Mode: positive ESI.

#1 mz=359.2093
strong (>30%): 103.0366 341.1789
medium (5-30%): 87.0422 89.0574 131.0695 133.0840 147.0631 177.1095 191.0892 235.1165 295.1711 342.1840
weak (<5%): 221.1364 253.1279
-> Reads as magnesium adduct ion (MgC17H35O4S+). (p = 0.81). RT = 2.4 min

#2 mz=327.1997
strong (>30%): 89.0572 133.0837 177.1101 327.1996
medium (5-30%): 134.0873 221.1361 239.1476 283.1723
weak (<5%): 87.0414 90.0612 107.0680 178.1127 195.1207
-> Best ion formula, uncertain: C14H31O8+. A better scan would help confirm this. Much of the strong signal is not assigned to this ion. RT = 2.4 min

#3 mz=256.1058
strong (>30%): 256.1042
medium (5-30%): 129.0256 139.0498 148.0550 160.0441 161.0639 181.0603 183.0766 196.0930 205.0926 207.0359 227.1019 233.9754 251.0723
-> Small ions: 139.0498 C6H7N2O2+. Formula: undetermined. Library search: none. RT = 2.7 min

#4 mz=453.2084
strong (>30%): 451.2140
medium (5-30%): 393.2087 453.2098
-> Best ion formula, uncertain: C18H38KO10+. This ion alone may not settle the call. Much of the strong signal is not assigned to this ion. RT = 2.6 min

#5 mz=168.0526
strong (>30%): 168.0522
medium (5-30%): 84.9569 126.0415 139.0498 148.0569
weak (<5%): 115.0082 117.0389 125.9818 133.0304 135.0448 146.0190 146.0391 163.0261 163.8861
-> Losses from the precursor: C2H2O to 126.0415. Small ions: 139.0498 C6H7N2O2+. Formula: undetermined. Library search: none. RT = 2.2 min

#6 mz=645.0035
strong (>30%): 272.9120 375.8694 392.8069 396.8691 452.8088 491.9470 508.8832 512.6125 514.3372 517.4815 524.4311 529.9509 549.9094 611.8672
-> Likely inorganic or metal-containing ion. (p = 0.65). RT = 1.2 min

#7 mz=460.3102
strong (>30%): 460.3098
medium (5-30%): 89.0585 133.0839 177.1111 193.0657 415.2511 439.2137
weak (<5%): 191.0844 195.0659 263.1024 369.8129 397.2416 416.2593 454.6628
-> Losses from the precursor: C2H7N to 415.2511. Formula: undetermined. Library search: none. RT = 2.6 min

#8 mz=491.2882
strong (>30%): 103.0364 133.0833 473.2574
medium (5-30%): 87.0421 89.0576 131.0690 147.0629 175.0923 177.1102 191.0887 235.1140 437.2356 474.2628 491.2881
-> Candidate ion formulas, none certain: C22H43N4O6S+ 0.26. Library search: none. RT = 2.7 min

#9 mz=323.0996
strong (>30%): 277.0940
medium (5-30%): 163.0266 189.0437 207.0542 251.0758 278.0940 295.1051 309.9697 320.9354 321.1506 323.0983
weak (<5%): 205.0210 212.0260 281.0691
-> Likely metal adduct ion. (p = 0.51). RT = 1.8 min

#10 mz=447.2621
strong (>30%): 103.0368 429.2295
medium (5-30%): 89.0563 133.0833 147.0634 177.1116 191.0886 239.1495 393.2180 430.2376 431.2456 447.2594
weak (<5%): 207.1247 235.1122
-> Candidate ion formulas, none certain: C20H39N4O5S+ 0.29. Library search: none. RT = 2.7 min

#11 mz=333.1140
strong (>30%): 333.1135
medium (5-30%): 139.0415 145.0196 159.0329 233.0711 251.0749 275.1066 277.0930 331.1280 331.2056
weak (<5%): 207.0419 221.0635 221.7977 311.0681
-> Best ion formula, uncertain: C12H22NaO9+. A better scan would help confirm this. RT = 2.2 min

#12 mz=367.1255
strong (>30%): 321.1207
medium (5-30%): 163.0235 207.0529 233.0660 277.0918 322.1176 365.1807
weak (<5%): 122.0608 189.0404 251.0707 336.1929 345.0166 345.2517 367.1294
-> Losses from the precursor: CH2O2 to 321.1207. Best ion formula, uncertain: C18H18F3N2O3+. (p = 0.66). RT = 2.1 min.
Chance of each structure for C18H17F3N2O3 [M+H]+: Ridogrel, O=C(O)CCCCON=C(c1cccnc1)c1cccc(C(F)(F)F)c1, p=0.24; none of these, p=0.76

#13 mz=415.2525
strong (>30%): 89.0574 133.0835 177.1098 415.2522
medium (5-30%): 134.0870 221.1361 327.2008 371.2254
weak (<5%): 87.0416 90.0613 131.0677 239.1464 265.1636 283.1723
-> The ion is C18H39O10+. A better scan would help confirm this. Much of the strong signal is not assigned to this ion. RT = 2.6 min

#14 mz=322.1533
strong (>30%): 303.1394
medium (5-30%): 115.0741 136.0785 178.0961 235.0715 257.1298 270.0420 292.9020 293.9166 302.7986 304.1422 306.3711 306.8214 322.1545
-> Best ion formula, uncertain: C19H20N3O2+. A better scan would help confirm this. RT = 2.0 min

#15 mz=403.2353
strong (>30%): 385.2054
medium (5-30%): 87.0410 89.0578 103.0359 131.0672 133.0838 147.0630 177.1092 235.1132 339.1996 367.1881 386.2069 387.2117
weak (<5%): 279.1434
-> Reads as magnesium adduct ion (MgC14H36N4O6Na+). (p = 0.73). RT = 2.5 min

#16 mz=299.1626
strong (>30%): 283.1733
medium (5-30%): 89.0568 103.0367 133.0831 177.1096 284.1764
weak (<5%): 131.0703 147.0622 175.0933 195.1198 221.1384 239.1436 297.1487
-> Best ion formula, uncertain: C19H23O3+. A better scan would help confirm this. Much of the strong signal is not assigned to this ion. RT = 2.2 min

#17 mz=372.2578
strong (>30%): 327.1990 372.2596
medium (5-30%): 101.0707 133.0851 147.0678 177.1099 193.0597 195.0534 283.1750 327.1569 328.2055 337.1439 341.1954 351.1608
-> Losses from the precursor: C2H7N to 327.1990. Small ions: 101.0707 C4H9N2O+. Formula: undetermined. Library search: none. RT = 2.3 min

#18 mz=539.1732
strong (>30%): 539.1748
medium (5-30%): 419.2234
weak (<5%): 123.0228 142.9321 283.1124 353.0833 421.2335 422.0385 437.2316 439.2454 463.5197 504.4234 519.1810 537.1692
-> Fragment formulas: 353.0833 C14H18NaO9+, 283.1124 C21H15O+. Best ion formula, uncertain: C23H32NaO13+. RT = 2.4 min

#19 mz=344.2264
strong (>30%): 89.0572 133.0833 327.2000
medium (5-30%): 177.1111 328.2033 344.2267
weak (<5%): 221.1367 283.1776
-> Losses from the precursor: NH3 to 327.2000. [M+NH4]+ of C14H30O8, probably heptaethylene glycol, OCCOCCOCCOCCOCCOCCOCCO. A better scan would help confirm this. (p = 0.89). RT = 2.3 min.
Chance of each structure for C14H30O8 [M+NH4]+: heptaethylene glycol, OCCOCCOCCOCCOCCOCCOCCO, p=0.89; none of these, p=0.11

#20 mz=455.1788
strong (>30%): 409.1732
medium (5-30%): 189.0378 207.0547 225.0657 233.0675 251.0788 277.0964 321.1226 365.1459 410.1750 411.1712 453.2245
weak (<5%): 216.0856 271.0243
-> Likely metal adduct ion. (p = 0.56). RT = 2.5 min

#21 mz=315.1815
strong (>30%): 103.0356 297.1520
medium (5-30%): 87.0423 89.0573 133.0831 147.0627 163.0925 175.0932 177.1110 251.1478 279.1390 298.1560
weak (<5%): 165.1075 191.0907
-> Reads as magnesium adduct ion (MgC15H31O3S+). (p = 0.50). RT = 2.2 min

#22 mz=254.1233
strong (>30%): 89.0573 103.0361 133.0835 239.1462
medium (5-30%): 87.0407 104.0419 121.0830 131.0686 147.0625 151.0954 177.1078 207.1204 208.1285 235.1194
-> Best ion formula, uncertain: C9H20NO7+. The call may need more than this one scan. Much of the strong signal is not assigned to this ion. RT = 1.8 min

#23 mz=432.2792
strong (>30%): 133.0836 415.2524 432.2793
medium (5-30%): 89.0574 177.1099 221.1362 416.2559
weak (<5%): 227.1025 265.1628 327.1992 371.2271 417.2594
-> Losses from the precursor: NH3 to 415.2524. [M+NH4]+ of C18H38O10; best candidate, uncertain: Nonaethylene glycol, OCCOCCOCCOCCOCCOCCOCCOCCOCCO. This ion alone may not settle the call. (p = 0.55). RT = 2.6 min

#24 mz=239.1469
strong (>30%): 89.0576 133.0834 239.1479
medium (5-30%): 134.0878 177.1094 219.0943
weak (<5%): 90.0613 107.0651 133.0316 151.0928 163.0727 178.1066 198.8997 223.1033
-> Best ion formula, uncertain: C13H20NO3+. What was isolated is the M+1 isotope of that ion. RT = 1.7 min

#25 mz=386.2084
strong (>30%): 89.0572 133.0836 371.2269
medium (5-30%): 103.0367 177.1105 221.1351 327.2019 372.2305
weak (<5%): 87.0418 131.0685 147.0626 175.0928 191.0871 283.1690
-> Reads as magnesium adduct ion (MgC13H34N2O9+). (p = 0.74). RT = 2.5 min

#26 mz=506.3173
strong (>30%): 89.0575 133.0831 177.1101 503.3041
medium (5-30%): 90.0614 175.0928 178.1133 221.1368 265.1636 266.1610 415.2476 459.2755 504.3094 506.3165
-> Best ion formula, uncertain: C21H48NO12+. A better scan would help confirm this. Much of the strong signal is not assigned to this ion. RT = 2.8 min

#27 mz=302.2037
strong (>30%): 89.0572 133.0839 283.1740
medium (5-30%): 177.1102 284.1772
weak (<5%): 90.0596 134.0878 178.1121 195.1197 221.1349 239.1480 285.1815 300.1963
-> Reads as magnesium adduct ion (MgC16H31O2Na+). (p = 0.53). RT = 2.2 min

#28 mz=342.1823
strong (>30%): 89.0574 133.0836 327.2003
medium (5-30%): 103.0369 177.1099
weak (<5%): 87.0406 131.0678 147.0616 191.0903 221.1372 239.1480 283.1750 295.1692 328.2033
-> Reads as magnesium adduct ion (MgC18H28N3S+). (p = 0.64). RT = 2.4 min

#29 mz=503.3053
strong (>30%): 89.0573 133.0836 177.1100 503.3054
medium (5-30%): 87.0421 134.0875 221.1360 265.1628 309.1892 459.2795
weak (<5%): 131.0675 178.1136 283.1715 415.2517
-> The ion is C22H47O12+. A better scan would help confirm this. Much of the strong signal is not assigned to this ion. RT = 2.8 min

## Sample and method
Organism: Homo sapiens
Acquired on: maXis impact HD
Material: stool (fecal swab)
Method: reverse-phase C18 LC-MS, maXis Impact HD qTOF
Extract: 90% ethanol-water
Dataset: American Gut Phase 1 - Metabolomics
Tags: human, stool, fecal, metabolome
